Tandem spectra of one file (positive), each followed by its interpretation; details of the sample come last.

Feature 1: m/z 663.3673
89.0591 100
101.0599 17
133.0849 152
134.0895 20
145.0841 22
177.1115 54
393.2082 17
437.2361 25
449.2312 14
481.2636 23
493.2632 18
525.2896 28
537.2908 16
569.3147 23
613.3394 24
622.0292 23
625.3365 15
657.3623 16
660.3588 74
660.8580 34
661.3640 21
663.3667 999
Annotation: Small ions: 133.0849 C6H13O3+, 89.0591 C4H9O2+. RT 4.2 min.

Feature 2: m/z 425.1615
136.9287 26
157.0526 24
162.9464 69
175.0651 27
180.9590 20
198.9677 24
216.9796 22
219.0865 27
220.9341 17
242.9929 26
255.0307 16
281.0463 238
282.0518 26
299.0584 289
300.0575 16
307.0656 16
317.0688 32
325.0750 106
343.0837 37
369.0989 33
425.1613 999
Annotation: Likely metal adduct ion. RT 4.5 min.

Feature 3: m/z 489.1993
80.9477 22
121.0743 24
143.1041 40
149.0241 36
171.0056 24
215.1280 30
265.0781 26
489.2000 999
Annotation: Ion formula C26H30N2NaO6+; adduct and structure open. Another ion of the same compound would help confirm this. RT 4.8 min.

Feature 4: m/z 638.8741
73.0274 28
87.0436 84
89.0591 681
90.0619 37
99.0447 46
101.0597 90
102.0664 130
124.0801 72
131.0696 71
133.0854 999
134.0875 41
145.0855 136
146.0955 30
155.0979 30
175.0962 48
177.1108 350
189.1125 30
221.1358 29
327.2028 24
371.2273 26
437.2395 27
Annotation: Small ions: 145.0855 C7H13O3+, 133.0854 C6H13O3+, 131.0696 C6H11O3+, 101.0597 C5H9O2+, 89.0591 C4H9O2+, 87.0436 C4H7O2+. RT 4.2 min.

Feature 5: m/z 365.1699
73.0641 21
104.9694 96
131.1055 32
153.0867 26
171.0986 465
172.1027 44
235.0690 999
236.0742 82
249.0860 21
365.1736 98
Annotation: C14H31NaO7P+; most likely C14H31O7P as [M+Na]+. No structure assigned. Likely class: Organooxygen compounds. RT 4.3 min.
Fragment ions: 171.0986: C7H16NaO3+; 235.0690: C7H17NaO5P+

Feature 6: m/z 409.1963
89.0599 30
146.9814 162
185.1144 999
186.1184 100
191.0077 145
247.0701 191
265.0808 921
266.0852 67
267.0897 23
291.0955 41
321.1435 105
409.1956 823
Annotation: [M+Na]+ of C16H35O8P; best candidate, uncertain: bis[2-(2-butoxyethoxy)ethyl] hydrogen phosphate, CCCCOCCOCCOP(=O)(O)OCCOCCOCCCC. Likely class: Organic phosphoric acids and derivatives. RT 4.5 min.
Fragment ions: 146.9814: C2H5NaO4P+; 185.1144: C8H18NaO3+; 191.0077: C4H9NaO5P+; 247.0701: C8H17NaO5P+; 265.0808: C8H19NaO6P+; 291.0955: C10H21NaO6P+; 321.1435: C14H26O6P+ (C2H9NaO2 lost); 409.1956: C16H35NaO8P+ (precursor)
Ranked candidates for C16H35O8P [M+Na]+: bis[2-(2-butoxyethoxy)ethyl] hydrogen phosphate, CCCCOCCOCCOP(=O)(O)OCCOCCOCCCC: 69%; other: 31%

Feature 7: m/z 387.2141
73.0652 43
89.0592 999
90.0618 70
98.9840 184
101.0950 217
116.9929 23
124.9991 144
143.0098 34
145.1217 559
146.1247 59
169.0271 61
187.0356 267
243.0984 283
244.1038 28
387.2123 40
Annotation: [M+H]+ of C16H35O8P, probably bis[2-(2-butoxyethoxy)ethyl] hydrogen phosphate, CCCCOCCOCCOP(=O)(O)OCCOCCOCCCC. RT 4.4 min.
Fragment ions: 73.0652: C4H9O+; 89.0592: C4H9O2+; 98.9840: H4O4P+; 101.0950: C6H13O+; 124.9991: C2H6O4P+; 145.1217: C8H17O2+; 187.0356: C4H12O6P+; 243.0984: C8H20O6P+; 387.2123: C16H36O8P+ (precursor)
Ranked candidates for C16H35O8P [M+H]+: bis[2-(2-butoxyethoxy)ethyl] hydrogen phosphate, CCCCOCCOCCOP(=O)(O)OCCOCCOCCCC: 70%; other: 30%

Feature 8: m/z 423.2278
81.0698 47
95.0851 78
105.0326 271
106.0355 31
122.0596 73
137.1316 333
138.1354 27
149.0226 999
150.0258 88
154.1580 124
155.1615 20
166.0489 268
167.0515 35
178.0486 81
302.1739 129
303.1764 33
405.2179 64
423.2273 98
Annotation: C25H31N2O4+; most likely C25H30N2O4 as [M+H]+. No structure assigned. Likely class: Benzene and substituted derivatives. RT 5.2 min.
Fragment ions: 81.0698: C6H9+; 95.0851: C7H11+; 105.0326: C7H5O+; 122.0596: C7H8NO+; 137.1316: C10H17+; 149.0226: C8H5O3+; 154.1580: C10H20N+; 166.0489: C8H8NO3+; 178.0486: C9H8NO3+; 302.1739: C18H24NO3+; 423.2273: C25H31N2O4+ (precursor)

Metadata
Source given for the study: Marine Sediment
Mass spectrometer: impact
Run details: material: marine reef sediment; extract: 50% methanol; method: C18 RP-UHPLC, positive mode, Bruker maXis Impact
Title: SEED Sediment Samples Dec 2018
MassIVE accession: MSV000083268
